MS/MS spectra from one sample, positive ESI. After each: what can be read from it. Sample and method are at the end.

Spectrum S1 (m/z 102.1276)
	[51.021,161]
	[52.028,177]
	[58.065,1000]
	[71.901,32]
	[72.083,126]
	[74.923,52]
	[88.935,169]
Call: Likely Triethylamine, CCN(CC)CC (C6H15N, [M+H]+). A better scan would help confirm this. Elutes at 4 s.
Fragment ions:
58.065 C3H8N+ (C3H8 lost)
Ranked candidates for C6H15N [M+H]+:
72% Triethylamine, CCN(CC)CC
28% something else

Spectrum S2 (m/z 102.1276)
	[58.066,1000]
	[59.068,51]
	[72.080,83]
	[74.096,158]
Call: Likely Triethylamine, CCN(CC)CC (C6H15N, [M+H]+). Class: Organonitrogen compounds. Elutes at 7 s.
Fragment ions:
74.096 C4H12N+ (C2H4 lost)
72.080 C4H10N+ (C2H6 lost)
58.066 C3H8N+ (C3H8 lost)
Ranked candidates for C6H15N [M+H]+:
81% Triethylamine, CCN(CC)CC
19% something else

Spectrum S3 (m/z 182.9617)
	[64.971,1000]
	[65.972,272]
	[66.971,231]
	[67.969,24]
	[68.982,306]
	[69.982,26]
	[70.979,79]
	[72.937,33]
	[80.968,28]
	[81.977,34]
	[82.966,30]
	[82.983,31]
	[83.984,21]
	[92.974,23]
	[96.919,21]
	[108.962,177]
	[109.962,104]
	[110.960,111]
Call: Likely inorganic or metal-containing ion. Elutes at 15 s.

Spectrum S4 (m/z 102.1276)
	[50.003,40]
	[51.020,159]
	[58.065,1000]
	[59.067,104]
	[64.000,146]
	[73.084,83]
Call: C6H16N+; most likely C6H15N as [M+H]+. No structure assigned. A better scan would help confirm this. Elutes at 15 s.
Fragment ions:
58.065 C3H8N+ (C3H8 lost)
Ranked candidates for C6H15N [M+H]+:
35% Triethylamine, CCN(CC)CC
13% hexylamine, CCCCCCN
7% 1,3-Dimethylbutylamine, CC(C)CC(C)N
45% something else

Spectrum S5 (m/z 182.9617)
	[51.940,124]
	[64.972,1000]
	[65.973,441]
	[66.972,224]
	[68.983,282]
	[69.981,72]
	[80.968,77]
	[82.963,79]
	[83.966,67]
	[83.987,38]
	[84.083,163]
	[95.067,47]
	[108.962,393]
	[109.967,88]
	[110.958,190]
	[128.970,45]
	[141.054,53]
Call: Likely inorganic or metal-containing ion. Elutes at 15 s.

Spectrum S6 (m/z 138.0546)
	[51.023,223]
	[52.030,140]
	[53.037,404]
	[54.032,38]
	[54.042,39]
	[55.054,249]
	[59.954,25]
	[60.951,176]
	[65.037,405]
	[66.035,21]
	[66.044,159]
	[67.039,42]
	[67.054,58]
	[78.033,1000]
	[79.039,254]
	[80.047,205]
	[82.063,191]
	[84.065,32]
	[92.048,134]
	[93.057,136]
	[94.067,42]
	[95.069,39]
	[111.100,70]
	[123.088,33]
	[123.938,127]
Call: The ion is C7H8NO2+. Class: Pyridines and derivatives. A better scan would help confirm this. Elutes at 19 s.
Fragment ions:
78.033 C5H4N+ (C2H4O2 lost)
67.054 C5H7+ (C2HNO2 lost)
55.054 C4H7+ (C3HNO2 lost)
53.037 C4H5+ (C3H3NO2 lost)
51.023 C4H3+ (C3H5NO2 lost)

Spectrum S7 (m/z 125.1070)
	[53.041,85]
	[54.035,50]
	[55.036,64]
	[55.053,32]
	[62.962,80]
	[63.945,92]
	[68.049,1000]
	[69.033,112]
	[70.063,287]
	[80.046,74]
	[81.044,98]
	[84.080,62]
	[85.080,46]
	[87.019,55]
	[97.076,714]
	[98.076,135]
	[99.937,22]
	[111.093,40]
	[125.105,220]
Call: The ion is C7H13N2+. A better scan would help confirm this. Elutes at 20 s.
Fragment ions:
97.076 C5H9N2+ (C2H4 lost)
84.080 C5H10N+ (C2H3N lost)
81.044 C4H5N2+ (C3H8 lost)
68.049 C4H6N+ (C3H7N lost)
54.035 C3H4N+ (C4H9N lost)

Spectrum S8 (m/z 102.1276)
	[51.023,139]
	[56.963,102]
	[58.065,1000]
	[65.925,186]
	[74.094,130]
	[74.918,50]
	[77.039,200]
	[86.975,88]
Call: C6H16N+; most likely C6H15N as [M+H]+. No structure assigned. A better scan would help confirm this. Elutes at 22 s.
Fragment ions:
58.065 C3H8N+ (C3H8 lost)
Ranked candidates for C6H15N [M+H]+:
35% Triethylamine, CCN(CC)CC
9% hexylamine, CCCCCCN
7% N,N-dimethylbutylamine, CCCCN(C)C
49% something else

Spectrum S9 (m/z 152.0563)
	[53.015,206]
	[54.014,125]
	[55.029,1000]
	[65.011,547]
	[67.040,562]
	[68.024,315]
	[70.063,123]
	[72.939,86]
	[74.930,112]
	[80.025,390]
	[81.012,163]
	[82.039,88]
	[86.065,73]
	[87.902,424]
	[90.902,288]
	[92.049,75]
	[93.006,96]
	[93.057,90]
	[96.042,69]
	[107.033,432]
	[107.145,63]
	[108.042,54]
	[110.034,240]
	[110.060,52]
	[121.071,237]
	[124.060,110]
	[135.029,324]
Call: The ion is C5H6N5O+. Elutes at 24 s.

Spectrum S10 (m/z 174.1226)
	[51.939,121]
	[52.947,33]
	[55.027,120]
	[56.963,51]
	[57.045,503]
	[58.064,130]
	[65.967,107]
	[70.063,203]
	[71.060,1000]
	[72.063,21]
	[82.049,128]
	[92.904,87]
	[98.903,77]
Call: Tentative composition C7H16N3O2+. Elutes at 24 s.
Fragment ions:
71.060 C3H7N2+
58.064 C3H8N+
57.045 C2H5N2+
Ranked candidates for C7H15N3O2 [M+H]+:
7% CN=C(N)NCC1COCC1O (in silico)
3% methyl N-(N,N-dimethylcarbamimidoyl)-N-ethylcarbamate, CCN(C(=N)N(C)C)C(=O)OC
90% something else

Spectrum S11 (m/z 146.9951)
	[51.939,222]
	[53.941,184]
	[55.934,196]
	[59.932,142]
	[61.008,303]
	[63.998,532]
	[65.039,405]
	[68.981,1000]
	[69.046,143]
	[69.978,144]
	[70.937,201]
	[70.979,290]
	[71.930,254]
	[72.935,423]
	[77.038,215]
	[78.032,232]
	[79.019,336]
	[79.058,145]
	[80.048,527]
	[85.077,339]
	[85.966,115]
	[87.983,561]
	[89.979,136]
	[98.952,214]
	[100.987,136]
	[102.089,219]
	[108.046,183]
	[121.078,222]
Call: Likely inorganic or metal-containing ion. A better scan would help confirm this. Elutes at 25 s.

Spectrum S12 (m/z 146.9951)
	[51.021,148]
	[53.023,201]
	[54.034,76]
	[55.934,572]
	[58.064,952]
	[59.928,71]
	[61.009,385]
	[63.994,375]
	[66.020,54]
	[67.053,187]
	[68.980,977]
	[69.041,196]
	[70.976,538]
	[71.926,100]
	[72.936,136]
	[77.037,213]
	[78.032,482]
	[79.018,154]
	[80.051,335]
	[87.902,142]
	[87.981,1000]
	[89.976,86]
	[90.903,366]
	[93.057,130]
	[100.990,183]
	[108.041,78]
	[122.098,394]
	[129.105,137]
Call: Tentative composition C4H4ClN2O2+. Much of the strong signal is not assigned to this ion. Elutes at 25 s.

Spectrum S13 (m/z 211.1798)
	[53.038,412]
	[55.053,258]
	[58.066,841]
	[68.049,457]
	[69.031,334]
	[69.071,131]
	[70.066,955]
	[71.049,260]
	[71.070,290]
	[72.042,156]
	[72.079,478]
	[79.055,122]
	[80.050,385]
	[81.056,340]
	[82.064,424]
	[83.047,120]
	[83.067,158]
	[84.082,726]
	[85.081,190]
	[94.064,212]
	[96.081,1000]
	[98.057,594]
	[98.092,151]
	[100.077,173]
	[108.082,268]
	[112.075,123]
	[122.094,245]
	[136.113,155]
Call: C12H23N2O+; most likely C12H22N2O as [M+H]+. No structure assigned. Elutes at 27 s.
Fragment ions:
136.113 C9H14N+ (C3H9NO lost)
112.075 C6H10NO+ (C6H13N lost)
96.081 C6H10N+
94.064 C6H8N+
82.064 C5H8N+
80.050 C5H6N+
79.055 C6H7+
72.079 C4H10N+
71.049 C4H7O+
70.066 C4H8N+
69.071 C5H9+
68.049 C4H6N+
58.066 C3H8N+
55.053 C4H7+
53.038 C4H5+

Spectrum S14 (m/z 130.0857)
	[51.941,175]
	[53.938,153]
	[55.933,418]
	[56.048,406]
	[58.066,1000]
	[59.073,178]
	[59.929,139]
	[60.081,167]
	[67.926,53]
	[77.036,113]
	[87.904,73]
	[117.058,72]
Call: C6H12NO2+; most likely C6H11NO2 as [M+H]+. No structure assigned. Elutes at 28 s.
Fragment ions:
60.081 C3H10N+ (C3H2O2 lost)
58.066 C3H8N+ (C3H4O2 lost)
56.048 C3H6N+ (C3H6O2 lost)

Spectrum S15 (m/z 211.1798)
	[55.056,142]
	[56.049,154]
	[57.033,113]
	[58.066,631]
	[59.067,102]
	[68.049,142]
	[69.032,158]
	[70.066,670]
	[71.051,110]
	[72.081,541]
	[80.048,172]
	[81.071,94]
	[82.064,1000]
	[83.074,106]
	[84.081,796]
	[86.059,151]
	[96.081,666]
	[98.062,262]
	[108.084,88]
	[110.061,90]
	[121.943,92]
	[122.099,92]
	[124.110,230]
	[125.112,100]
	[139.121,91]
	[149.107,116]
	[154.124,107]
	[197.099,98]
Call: C12H23N2O+; most likely C12H22N2O as [M+H]+. No structure assigned. Elutes at 28 s.
Fragment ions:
154.124 C9H16NO+ (C3H7N lost)
149.107 C9H13N2+ (C3H10O lost)
110.061 C6H8NO+
96.081 C6H10N+
86.059 C4H8NO+
84.081 C5H10N+
82.064 C5H8N+
80.048 C5H6N+
72.081 C4H10N+
70.066 C4H8N+
69.032 C4H5O+
68.049 C4H6N+
58.066 C3H8N+
57.033 C3H5O+
56.049 C3H6N+

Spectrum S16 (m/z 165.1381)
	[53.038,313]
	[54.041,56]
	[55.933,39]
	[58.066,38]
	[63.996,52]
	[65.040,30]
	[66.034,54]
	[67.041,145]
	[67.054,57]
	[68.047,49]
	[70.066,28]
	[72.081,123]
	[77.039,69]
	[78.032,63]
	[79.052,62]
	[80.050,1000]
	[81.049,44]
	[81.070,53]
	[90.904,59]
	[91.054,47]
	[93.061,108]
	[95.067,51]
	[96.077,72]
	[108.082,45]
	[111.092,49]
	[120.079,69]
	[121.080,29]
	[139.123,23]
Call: C10H17N2+; most likely C10H16N2 as [M+H]+. No structure assigned. Elutes at 28 s.
Fragment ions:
111.092 C6H11N2+ (C4H6 lost)
108.082 C7H10N+ (C3H7N lost)
91.054 C7H7+ (C3H10N2 lost)
81.070 C6H9+ (C4H8N2 lost)
80.050 C5H6N+ (C5H11N lost)
77.039 C6H5+ (C4H12N2 lost)
72.081 C4H10N+ (C6H7N lost)
67.054 C5H7+ (C5H10N2 lost)
66.034 C4H4N+ (C6H13N lost)
53.038 C4H5+

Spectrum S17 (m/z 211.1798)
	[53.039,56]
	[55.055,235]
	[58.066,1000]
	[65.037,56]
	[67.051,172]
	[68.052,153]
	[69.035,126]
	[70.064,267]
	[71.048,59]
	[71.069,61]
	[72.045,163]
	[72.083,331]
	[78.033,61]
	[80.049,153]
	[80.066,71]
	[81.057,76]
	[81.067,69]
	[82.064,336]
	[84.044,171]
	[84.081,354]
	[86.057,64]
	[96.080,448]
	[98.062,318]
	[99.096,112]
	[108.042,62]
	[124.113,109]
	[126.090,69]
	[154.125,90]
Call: C12H23N2O+; most likely C12H22N2O as [M+H]+. No structure assigned. Elutes at 29 s.
Fragment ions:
126.090 C7H12NO+ (C5H11N lost)
124.113 C8H14N+ (C4H9NO lost)
96.080 C6H10N+
84.081 C5H10N+
84.044 C4H6NO+
82.064 C5H8N+
80.049 C5H6N+
78.033 C5H4N+
72.045 C3H6NO+
71.048 C4H7O+
70.064 C4H8N+
69.035 C4H5O+
65.037 C5H5+
58.066 C3H8N+
55.055 C4H7+
53.039 C4H5+

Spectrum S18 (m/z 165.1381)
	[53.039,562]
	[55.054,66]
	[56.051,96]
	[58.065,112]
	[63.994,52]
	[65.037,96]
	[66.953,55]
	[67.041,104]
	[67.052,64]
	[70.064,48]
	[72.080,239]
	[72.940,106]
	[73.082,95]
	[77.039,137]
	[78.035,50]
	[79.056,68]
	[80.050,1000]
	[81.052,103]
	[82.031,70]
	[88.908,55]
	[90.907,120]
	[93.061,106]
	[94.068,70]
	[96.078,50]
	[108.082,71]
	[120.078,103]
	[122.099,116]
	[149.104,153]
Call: C10H17N2+; most likely C10H16N2 as [M+H]+. No structure assigned. Elutes at 29 s.
Fragment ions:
108.082 C7H10N+ (C3H7N lost)
80.050 C5H6N+ (C5H11N lost)
78.035 C5H4N+ (C5H13N lost)
77.039 C6H5+ (C4H12N2 lost)
72.080 C4H10N+ (C6H7N lost)
70.064 C4H8N+ (C6H9N lost)
65.037 C5H5+
58.065 C3H8N+
55.054 C4H7+
53.039 C4H5+

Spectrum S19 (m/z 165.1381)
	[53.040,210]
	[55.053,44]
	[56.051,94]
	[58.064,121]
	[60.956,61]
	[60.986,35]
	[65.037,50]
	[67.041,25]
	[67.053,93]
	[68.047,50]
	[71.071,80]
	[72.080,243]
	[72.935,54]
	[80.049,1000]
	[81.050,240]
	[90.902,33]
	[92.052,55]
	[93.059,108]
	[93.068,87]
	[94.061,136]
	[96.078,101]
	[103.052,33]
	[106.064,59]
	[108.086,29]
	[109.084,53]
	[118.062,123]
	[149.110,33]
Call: C10H17N2+; most likely C10H16N2 as [M+H]+. No structure assigned. Elutes at 30 s.
Fragment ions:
106.064 C7H8N+ (C3H9N lost)
80.049 C5H6N+ (C5H11N lost)
72.080 C4H10N+ (C6H7N lost)
67.053 C5H7+ (C5H10N2 lost)
65.037 C5H5+
58.064 C3H8N+
55.053 C4H7+
53.040 C4H5+

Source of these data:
Source given for the study: Marine sponges, algae and tunicates
Study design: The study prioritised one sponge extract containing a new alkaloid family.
Method: UPLC-QTOF MS/MS, Agilent 6545
Material: marine sponge n-BuOH extract
Extract: n-BuOH partition of EtOH extract
Data set: Marine Specimens Lab
